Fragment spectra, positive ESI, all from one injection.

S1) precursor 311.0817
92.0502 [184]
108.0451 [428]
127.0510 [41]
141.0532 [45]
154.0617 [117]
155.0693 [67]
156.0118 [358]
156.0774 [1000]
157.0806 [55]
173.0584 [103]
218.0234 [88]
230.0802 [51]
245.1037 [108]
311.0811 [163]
Likely Sulfadimethoxine, COc1cc(NS(=O)(=O)c2ccc(N)cc2)nc(OC)n1 (C12H14N4O4S, [M+H]+). Likely class: Benzene and substituted derivatives. Confidence 0.79. RT 4.0 min.
Peaks: m/z 92.0502 C6H6N+ (*c1ccc(N)cc1); m/z 108.0451 C6H6NO+; m/z 127.0510 C5H7N2O2+ (loss of C7H8N2O2S); m/z 154.0617 C6H8N3O2+ (*Nc1cc(OC)nc(OC)n1); m/z 155.0693 C8H11O3+ (loss of C4H4N4OS); m/z 156.0118 C6H6NO2S+ (*S(=O)(=O)c1ccc(N)cc1); m/z 156.0774 C6H10N3O2+ (*Nc1cc(OC)nc(OC)n1); m/z 218.0234 C6H8N3O4S+ (*S(=O)(=O)Nc1cc(OC)nc(OC)n1); m/z 245.1037 C12H13N4O2+ (loss of H2O2S); m/z 311.0811 C12H15N4O4S+ (precursor)
Ranked candidates for C12H14N4O4S [M+H]+: Sulfadimethoxine, COc1cc(NS(=O)(=O)c2ccc(N)cc2)nc(OC)n1 79%; sulphamoprine, COc1cc(OC)nc(NS(=O)(=O)c2ccc(N)cc2)n1 9%; Sulfadoxine, COc1ncnc(NS(=O)(=O)c2ccc(N)cc2)c1OC 5%; none of these 7%

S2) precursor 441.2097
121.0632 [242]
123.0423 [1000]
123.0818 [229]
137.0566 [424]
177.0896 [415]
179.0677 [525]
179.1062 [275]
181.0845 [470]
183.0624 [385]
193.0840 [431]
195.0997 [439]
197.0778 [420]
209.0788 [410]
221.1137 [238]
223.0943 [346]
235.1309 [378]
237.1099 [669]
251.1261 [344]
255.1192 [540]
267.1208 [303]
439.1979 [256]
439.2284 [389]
Ion C20H34NaO9+, likely [M+Na]+ of C20H34O9; structure open. This scan alone may not settle the call. Confidence 0.81. RT 10.3 min.
Peaks: m/z 179.1062 C11H15O2+; m/z 221.1137 C11H18NaO3+

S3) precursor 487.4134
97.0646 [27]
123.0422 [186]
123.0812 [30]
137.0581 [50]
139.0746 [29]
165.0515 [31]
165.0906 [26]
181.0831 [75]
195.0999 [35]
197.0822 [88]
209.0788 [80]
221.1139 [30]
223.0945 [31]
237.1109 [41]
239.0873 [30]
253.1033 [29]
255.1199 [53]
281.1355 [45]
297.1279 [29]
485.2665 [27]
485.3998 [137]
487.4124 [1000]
Unassigned. RT 9.3 min.

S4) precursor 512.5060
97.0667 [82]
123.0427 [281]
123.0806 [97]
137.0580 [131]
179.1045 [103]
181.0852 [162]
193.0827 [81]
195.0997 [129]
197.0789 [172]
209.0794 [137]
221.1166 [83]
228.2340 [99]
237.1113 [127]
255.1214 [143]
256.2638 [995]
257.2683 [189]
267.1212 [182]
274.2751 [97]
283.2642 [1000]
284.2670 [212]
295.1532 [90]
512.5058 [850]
Tentative composition C32H66NO3+. Confidence 0.65. RT 9.1 min.
Peaks: m/z 228.2340 C14H30NO+; m/z 256.2638 C16H34NO+; m/z 274.2751 C16H36NO2+; m/z 283.2642 C18H35O2+; m/z 512.5058 C32H66NO3+ (precursor)

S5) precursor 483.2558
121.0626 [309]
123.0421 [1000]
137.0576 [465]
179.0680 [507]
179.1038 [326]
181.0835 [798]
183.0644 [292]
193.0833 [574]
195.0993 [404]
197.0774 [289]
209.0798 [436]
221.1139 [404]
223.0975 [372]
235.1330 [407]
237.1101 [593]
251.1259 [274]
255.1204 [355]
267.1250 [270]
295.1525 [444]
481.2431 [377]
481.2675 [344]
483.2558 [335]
Tentative formulas, best first: C23H40NaO9+ (score 0.11, explains 96%). RT 10.4 min.

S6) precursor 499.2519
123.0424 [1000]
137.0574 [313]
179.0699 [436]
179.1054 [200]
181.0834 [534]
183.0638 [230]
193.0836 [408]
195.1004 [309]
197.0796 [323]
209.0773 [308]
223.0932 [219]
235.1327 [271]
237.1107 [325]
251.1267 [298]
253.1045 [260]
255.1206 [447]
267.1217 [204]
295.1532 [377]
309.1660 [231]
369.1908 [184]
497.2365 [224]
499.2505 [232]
Tentative composition C23H40NaO10+. This scan alone may not settle the call. Confidence 0.73. RT 10.1 min.
Peaks: m/z 223.0932 C10H16NaO4+; m/z 309.1660 C15H26NaO5+ (loss of C8H14O5); m/z 499.2505 C23H40NaO10+ (precursor)

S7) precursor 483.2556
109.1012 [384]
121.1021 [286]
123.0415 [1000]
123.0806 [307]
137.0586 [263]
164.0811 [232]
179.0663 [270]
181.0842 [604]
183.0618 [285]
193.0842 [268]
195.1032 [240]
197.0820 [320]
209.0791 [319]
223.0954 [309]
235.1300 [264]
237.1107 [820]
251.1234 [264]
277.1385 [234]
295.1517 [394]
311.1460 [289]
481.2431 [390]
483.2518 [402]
Tentative composition C23H40NaO9+. This scan alone may not settle the call. Confidence 0.69. RT 9.4 min.
Peaks: m/z 109.1012 C8H13+; m/z 121.1021 C9H13+; m/z 277.1385 C14H22NaO4+; m/z 483.2518 C23H40NaO9+ (precursor)

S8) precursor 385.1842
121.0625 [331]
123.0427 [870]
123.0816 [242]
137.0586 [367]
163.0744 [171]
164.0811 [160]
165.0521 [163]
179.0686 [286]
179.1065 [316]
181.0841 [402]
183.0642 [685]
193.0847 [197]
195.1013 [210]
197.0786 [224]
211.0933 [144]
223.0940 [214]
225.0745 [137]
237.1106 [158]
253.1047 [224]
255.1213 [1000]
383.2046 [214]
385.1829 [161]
Tentative composition C17H30NaO8+. Confidence 0.60. RT 10.0 min.
Peaks: m/z 179.1065 C11H15O2+; m/z 211.0933 C9H16NaO4+ (loss of C8H14O4); m/z 223.0940 C10H16NaO4+ (loss of C7H14O4); m/z 225.0745 C9H14NaO5+ (loss of C8H16O3); m/z 253.1047 C11H18NaO5+ (loss of C6H12O3); m/z 385.1829 C17H30NaO8+ (precursor)

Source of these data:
MS platform: maXis
Preparation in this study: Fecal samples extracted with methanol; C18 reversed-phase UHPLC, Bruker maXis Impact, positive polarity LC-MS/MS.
Material: standard mix
Run type: standard
Method: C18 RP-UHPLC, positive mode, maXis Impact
Dataset: SEED Mouse Fecal
